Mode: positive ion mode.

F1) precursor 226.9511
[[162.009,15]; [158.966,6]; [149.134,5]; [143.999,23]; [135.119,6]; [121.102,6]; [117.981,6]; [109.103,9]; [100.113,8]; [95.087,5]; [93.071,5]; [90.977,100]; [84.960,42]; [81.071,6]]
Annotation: Likely inorganic or metal-containing ion. RT 372 s.

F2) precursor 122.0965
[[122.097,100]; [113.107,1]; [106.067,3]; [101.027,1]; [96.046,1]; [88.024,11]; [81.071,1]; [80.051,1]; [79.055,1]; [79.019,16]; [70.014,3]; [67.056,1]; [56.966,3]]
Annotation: Likely formula C8H11N ([M+H]+, ion C8H12N+). RT 380 s.

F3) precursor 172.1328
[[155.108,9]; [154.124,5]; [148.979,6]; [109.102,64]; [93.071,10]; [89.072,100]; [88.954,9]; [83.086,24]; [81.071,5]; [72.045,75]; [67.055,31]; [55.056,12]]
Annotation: Composition C9H18NO2+; not identified further. RT 368 s.
Peak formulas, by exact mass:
  55.056 C4H7+
  67.055 C5H7+
  72.045 C3H6NO+
  81.071 C6H9+ (C3H9NO2 lost)
  83.086 C6H11+ (C3H7NO2 lost)
  93.071 C7H9+ (C2H9NO2 lost)
  109.102 C8H13+ (CH5NO2 lost)
  154.124 C9H16NO+ (H2O lost)
  155.108 C9H15O2+ (NH3 lost)

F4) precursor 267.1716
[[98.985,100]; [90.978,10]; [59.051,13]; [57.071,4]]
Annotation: [M+H]+ of C12H27O4P; best candidate, uncertain: Tributyl phosphate, CCCCOP(=O)(OCCCC)OCCCC. Likely class: Organic phosphoric acids and derivatives. RT 372 s.
Possible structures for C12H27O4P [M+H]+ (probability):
  Tributyl phosphate, CCCCOP(=O)(OCCCC)OCCCC, p=62%
  Triisobutyl phosphate, CC(C)COP(=O)(OCC(C)C)OCC(C)C, p=6%
  other, p=32%
Peak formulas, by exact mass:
  57.071 C4H9+
  59.051 C3H7O+
  98.985 H4O4P+

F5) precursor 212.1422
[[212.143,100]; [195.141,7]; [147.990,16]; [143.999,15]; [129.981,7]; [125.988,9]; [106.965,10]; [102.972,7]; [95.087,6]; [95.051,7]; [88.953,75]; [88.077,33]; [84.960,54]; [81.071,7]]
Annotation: Best ion formula, uncertain: C13H19NNa+. Another ion of the same compound would help confirm this. Much of the strong signal is not assigned to this ion. RT 375 s.

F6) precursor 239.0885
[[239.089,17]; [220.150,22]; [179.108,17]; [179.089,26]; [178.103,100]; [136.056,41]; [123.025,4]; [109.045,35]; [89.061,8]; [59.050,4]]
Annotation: Composition C10H16NaO5+; not identified further. Another ion of the same compound would help confirm this. Much of the strong signal is not assigned to this ion. RT 377 s.

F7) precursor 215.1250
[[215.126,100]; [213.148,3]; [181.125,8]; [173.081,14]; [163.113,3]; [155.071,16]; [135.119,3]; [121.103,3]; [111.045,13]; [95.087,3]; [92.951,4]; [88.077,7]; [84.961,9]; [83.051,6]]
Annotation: No formula scored well. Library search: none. RT 371 s.

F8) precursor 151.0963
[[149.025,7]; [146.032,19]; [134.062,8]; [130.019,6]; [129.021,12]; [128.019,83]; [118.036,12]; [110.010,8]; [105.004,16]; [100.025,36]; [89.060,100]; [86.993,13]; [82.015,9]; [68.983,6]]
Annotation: [M+H]+ of C6H14O4, probably Triethylene glycol, OCCOCCOCCO. Much of the strong signal is not assigned to this ion. RT 370 s.

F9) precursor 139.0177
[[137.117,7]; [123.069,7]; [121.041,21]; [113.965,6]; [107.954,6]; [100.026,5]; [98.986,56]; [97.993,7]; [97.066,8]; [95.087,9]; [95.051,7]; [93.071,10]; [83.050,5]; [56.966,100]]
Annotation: Probably not a sample metabolite as such: calcium adduct ion, CaC4H7N2O+. A better scan would help confirm this. RT 369 s.

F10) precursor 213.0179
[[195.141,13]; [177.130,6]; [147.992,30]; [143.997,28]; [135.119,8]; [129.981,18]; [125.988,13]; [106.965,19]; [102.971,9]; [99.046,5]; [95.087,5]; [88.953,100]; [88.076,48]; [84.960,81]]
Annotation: By mass alone: 99.046 C5H7O2+. No formula scored well. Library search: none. RT 381 s.

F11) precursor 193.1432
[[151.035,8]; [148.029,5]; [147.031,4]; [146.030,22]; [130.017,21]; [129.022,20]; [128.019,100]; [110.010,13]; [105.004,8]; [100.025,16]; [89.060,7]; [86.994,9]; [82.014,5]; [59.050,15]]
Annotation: By mass alone: 89.060 C4H9O2+, 59.050 C3H7O+. No formula scored well. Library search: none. RT 368 s.

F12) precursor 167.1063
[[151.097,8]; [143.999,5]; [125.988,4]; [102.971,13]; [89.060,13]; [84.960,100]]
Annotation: Best ion formula, uncertain: C10H15O2+. May be an in-source fragment. Much of the strong signal is not assigned to this ion. RT 380 s.

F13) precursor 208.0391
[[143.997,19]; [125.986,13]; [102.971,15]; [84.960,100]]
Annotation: Probably not a sample metabolite as such: calcium adduct ion, CaC7H10N3O2+. RT 374 s.

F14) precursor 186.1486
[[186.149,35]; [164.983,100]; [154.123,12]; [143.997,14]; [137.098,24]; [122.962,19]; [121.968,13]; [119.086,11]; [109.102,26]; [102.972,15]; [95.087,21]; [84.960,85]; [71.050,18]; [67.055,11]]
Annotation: Composition C10H20NO2+; not identified further. Much of the strong signal is not assigned to this ion. RT 367 s.

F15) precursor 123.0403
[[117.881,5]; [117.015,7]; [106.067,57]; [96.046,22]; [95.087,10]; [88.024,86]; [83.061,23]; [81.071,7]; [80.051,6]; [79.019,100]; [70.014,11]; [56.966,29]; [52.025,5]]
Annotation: No formula scored well. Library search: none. RT 364 s.

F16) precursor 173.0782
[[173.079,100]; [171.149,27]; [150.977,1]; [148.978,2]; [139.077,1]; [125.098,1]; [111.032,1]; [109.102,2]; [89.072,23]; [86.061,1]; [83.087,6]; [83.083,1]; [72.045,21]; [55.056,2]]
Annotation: Composition C6H14NaO4+; not identified further. Another ion of the same compound would help confirm this. RT 378 s.

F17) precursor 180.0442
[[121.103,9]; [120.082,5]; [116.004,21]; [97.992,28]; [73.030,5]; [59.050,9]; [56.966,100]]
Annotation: Probably not a sample metabolite as such: calcium adduct ion, CaC6H10N3O+. RT 379 s.

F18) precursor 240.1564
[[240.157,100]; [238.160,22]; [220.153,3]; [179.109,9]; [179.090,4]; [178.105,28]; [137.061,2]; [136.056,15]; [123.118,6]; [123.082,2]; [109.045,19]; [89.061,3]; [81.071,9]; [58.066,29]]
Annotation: Precursor loses HF to 220.153. By mass alone: 123.118 C9H15+, 89.061 C4H9O2+, 81.071 C6H9+, 58.066 C3H8N+. No formula scored well. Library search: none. RT 368 s.

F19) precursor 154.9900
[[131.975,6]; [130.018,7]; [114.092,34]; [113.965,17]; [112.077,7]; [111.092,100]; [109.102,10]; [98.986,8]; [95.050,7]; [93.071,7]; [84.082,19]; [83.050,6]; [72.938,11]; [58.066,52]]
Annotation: No formula scored well. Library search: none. RT 377 s.

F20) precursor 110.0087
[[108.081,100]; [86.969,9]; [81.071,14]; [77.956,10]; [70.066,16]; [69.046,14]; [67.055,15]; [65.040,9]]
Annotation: No formula scored well. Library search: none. RT 373 s.

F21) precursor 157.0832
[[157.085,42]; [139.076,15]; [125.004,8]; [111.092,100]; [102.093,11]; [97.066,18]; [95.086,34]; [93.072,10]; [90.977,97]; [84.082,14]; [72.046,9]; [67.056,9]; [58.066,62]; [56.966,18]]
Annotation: No formula scored well. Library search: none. RT 367 s.

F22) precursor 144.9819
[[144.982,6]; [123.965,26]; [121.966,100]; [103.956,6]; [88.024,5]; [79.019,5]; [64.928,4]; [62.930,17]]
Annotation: Likely inorganic or metal-containing ion. RT 378 s.

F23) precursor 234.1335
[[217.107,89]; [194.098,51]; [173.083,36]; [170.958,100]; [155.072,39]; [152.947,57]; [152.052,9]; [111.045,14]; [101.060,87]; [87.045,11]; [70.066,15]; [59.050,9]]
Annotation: Composition C10H20NO5+; not identified further. RT 374 s.
Peak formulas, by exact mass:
  59.050 C3H7O+
  87.045 C4H7O2+
  101.060 C5H9O2+
  111.045 C6H7O2+
  155.072 C8H11O3+ (C2H9NO2 lost)
  217.107 C10H17O5+ (NH3 lost)

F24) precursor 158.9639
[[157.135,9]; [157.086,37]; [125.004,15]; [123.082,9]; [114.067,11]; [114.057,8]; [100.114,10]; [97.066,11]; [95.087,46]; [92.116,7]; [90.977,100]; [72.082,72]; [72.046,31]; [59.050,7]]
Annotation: No formula scored well. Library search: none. RT 371 s.

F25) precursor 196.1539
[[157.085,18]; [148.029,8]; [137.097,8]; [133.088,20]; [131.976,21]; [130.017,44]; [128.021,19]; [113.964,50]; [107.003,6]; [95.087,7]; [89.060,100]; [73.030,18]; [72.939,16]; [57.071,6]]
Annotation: Likely formula C8H18O4 ([M+NH4]+, ion C8H22NO4+). Much of the strong signal is not assigned to this ion. RT 366 s.

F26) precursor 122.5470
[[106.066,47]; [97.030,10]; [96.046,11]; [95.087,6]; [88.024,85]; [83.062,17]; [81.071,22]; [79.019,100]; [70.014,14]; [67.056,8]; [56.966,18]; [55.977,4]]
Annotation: No formula scored well. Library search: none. RT 363 s.

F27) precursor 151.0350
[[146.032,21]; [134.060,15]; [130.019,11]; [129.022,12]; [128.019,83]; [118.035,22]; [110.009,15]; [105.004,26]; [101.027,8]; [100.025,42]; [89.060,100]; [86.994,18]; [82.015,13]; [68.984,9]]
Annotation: Probably not a sample metabolite as such: magnesium adduct ion, MgC5H7N2O2+. RT 369 s.

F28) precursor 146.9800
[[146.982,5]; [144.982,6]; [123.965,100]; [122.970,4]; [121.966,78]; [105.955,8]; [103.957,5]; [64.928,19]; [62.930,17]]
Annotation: Likely inorganic or metal-containing ion. RT 368 s.

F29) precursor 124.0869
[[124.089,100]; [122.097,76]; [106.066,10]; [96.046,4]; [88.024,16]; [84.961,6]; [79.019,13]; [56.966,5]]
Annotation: Best ion formula, uncertain: C6H10N3+. RT 376 s.

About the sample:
Source given for the study: Law enforcement seizures, Powder
This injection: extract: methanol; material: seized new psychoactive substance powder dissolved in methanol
Title: 42 New psychoactive substances investigated on Q-Exactive and Xevo G2-S QTOF
